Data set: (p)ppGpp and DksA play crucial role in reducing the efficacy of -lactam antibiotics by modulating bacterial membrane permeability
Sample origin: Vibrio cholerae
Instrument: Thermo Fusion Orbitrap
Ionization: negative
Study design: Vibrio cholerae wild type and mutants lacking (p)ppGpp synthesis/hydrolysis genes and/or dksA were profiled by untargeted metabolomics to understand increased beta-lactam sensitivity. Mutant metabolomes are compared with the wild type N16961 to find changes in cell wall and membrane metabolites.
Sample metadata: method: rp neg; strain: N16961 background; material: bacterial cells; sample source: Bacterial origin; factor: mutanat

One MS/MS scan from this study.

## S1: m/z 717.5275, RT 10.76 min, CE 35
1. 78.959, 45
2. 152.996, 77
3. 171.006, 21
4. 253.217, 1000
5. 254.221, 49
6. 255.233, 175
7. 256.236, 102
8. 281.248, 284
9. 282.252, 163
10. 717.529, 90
A weak lead: PE 34:1, C39H76NO8P, [M-H]-. The selected precursor is its M+1 isotope peak. The spectrum may be mixed.
